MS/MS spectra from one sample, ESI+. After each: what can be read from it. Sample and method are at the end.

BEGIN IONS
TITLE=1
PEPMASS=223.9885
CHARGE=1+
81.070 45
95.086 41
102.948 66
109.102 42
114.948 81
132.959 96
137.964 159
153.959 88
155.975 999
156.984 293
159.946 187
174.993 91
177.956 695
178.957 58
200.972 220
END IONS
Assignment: Likely inorganic or metal-containing ion. Observed at 6.8 min.

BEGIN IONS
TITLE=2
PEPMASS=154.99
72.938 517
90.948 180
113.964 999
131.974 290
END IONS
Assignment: Likely inorganic or metal-containing ion. Observed at 6.8 min.

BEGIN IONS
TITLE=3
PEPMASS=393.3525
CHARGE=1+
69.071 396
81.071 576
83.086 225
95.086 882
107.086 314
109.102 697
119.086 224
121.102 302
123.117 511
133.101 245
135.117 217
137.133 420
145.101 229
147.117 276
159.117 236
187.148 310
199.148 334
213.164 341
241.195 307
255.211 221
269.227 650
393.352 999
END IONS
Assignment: By mass alone: 137.133 C10H17+, 109.102 C8H13+, 95.086 C7H11+, 81.071 C6H9+, 69.071 C5H9+. Observed at 6.8 min.

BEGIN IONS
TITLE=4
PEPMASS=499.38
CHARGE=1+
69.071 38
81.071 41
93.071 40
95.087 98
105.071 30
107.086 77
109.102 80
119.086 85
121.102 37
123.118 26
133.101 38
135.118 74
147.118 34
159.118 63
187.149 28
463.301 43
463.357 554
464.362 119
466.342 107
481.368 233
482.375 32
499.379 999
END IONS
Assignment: By mass alone: 159.118 C12H15+, 119.086 C9H11+, 109.102 C8H13+, 107.086 C8H11+, 81.071 C6H9+. Observed at 6.8 min.

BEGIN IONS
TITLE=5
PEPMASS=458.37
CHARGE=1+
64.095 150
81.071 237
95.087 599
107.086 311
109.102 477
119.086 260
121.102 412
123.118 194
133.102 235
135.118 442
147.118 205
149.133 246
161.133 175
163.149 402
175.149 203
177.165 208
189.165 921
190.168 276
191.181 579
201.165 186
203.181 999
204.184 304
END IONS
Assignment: Likely formula C30H48O3 ([M+H]+, ion C30H49O3+). What was isolated is the M+1 isotope of that ion. Observed at 6.8 min.

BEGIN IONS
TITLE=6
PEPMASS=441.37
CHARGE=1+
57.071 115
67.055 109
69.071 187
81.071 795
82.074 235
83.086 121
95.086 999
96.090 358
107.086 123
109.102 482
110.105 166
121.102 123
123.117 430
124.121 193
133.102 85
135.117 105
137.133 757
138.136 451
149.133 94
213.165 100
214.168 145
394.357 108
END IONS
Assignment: By mass alone: 137.133 C10H17+, 109.102 C8H13+, 95.086 C7H11+, 81.071 C6H9+, 69.071 C5H9+. Observed at 6.8 min.

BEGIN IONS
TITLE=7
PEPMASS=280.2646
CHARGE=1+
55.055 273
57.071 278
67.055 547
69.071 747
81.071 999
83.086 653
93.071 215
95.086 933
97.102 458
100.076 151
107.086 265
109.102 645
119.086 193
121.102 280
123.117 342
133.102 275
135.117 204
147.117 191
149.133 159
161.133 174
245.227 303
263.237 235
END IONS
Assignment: By mass alone: 109.102 C8H13+, 95.086 C7H11+, 83.086 C6H11+, 81.071 C6H9+, 69.071 C5H9+. Observed at 6.8 min.

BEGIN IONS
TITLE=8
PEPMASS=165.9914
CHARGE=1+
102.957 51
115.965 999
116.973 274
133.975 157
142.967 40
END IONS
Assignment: Likely inorganic or metal-containing ion. Observed at 6.8 min.

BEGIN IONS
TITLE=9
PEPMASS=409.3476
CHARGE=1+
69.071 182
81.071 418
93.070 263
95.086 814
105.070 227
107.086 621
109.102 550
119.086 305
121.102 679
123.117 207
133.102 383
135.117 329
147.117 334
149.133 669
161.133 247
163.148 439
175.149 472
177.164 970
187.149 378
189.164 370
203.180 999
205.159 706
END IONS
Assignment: By mass alone: 163.148 C12H19+, 149.133 C11H17+, 109.102 C8H13+, 107.086 C8H11+, 95.086 C7H11+. Observed at 6.9 min.

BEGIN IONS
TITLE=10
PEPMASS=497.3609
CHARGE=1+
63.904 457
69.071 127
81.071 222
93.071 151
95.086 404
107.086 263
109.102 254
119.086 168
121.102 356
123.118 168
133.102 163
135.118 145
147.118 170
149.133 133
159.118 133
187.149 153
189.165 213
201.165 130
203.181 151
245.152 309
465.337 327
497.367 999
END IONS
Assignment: By mass alone: 147.118 C11H15+, 119.086 C9H11+, 109.102 C8H13+, 107.086 C8H11+, 95.086 C7H11+. Observed at 6.9 min.

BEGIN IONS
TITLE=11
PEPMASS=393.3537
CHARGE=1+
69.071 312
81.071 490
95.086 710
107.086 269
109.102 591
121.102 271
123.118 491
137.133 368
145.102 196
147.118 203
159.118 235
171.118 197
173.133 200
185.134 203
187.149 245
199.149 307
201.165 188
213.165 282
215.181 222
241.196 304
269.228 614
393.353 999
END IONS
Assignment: By mass alone: 137.133 C10H17+, 109.102 C8H13+, 107.086 C8H11+, 95.086 C7H11+, 81.071 C6H9+. Observed at 6.9 min.

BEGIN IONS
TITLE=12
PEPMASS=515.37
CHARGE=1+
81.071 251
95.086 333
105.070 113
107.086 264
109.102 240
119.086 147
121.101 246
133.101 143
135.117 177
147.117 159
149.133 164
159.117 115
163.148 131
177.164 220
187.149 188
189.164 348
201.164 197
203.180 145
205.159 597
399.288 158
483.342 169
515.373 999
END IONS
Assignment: By mass alone: 149.133 C11H17+, 109.102 C8H13+, 107.086 C8H11+, 95.086 C7H11+, 81.071 C6H9+. Observed at 6.9 min.

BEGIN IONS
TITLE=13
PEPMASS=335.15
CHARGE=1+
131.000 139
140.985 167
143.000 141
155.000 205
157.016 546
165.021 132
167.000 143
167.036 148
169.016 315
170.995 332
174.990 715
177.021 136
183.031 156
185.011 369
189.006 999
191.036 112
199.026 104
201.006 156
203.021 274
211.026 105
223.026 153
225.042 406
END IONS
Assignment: Likely nickel adduct ion: NiC16H27N3O+. Observed at 6.9 min.

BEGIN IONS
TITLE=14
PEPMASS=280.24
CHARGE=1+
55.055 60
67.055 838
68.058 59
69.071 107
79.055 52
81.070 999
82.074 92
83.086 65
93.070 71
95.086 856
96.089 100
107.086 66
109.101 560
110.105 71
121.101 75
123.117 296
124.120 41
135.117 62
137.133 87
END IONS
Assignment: By mass alone: 109.101 C8H13+, 95.086 C7H11+, 81.070 C6H9+, 69.071 C5H9+, 67.055 C5H7+. Observed at 6.9 min.

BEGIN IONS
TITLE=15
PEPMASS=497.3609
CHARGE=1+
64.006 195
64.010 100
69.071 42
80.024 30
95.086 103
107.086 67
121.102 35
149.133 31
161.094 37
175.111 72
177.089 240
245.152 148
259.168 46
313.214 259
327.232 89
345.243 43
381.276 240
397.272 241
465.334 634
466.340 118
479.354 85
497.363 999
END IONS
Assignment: By mass alone: 107.086 C8H11+, 95.086 C7H11+, 69.071 C5H9+. Observed at 6.9 min.

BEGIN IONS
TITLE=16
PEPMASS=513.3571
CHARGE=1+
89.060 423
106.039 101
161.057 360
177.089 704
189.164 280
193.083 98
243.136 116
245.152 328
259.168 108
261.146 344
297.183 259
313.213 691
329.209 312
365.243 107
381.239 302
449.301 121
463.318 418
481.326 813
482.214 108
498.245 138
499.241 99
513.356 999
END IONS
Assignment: By mass alone: 106.039 C5H4N3+, 89.060 C4H9O2+. Commonly read as 89.060 (polyethylene glycol unit), though other structures fit. Observed at 6.9 min.

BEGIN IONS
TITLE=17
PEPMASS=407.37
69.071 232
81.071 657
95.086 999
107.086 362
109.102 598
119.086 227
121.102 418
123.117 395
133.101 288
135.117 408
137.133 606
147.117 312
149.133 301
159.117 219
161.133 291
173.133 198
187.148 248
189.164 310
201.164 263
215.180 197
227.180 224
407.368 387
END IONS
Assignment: By mass alone: 137.133 C10H17+, 109.102 C8H13+, 107.086 C8H11+, 95.086 C7H11+, 81.071 C6H9+. Observed at 6.9 min.

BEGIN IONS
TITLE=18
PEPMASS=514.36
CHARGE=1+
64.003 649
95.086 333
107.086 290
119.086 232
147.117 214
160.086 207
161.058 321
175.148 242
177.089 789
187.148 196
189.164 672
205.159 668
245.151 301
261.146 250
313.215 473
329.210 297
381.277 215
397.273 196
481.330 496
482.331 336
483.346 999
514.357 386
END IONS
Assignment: By mass alone: 160.086 C9H10N3+, 147.117 C11H15+, 119.086 C9H11+, 107.086 C8H11+, 95.086 C7H11+. Observed at 6.9 min.

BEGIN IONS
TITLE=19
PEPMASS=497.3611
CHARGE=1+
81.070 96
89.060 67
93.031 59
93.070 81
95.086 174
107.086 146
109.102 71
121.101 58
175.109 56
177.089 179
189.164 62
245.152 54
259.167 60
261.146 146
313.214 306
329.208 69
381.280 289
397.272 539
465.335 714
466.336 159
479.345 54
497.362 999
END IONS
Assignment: By mass alone: 109.102 C8H13+, 107.086 C8H11+, 95.086 C7H11+, 93.070 C7H9+, 81.070 C6H9+. Observed at 7.0 min.

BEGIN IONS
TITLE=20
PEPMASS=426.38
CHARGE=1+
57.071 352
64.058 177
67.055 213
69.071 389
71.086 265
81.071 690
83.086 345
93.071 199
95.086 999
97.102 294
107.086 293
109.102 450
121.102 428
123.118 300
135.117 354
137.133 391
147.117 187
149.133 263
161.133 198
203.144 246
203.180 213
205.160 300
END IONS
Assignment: By mass alone: 137.133 C10H17+, 109.102 C8H13+, 95.086 C7H11+, 81.071 C6H9+, 69.071 C5H9+. Observed at 7.0 min.

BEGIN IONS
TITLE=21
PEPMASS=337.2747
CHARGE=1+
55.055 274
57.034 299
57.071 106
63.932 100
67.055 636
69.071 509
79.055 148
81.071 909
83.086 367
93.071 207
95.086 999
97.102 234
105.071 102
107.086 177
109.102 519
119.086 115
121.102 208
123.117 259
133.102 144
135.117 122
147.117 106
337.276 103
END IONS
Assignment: By mass alone: 109.102 C8H13+, 95.086 C7H11+, 81.071 C6H9+, 69.071 C5H9+, 67.055 C5H7+. Observed at 7.0 min.

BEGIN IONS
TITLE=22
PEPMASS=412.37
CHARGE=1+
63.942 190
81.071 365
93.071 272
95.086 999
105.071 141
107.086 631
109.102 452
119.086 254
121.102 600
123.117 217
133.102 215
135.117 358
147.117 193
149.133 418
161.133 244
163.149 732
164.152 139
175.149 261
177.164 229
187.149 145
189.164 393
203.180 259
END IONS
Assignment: By mass alone: 163.149 C12H19+, 149.133 C11H17+, 109.102 C8H13+, 107.086 C8H11+, 95.086 C7H11+. Observed at 7.0 min.

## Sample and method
Sample origin: Euphorbiaceae
Instrument: Q-Exactive Plus
Preparation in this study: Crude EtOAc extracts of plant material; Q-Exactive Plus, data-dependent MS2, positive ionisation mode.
Material: plant crude extract
Method: Q-Exactive Plus, ddMS2, positive mode
Extract: ethyl acetate
Setting: New Caledonia
Title: New Caledonian Euphorbiaceae part1
Keywords: euphorbiaceae, new-caledonia
Repository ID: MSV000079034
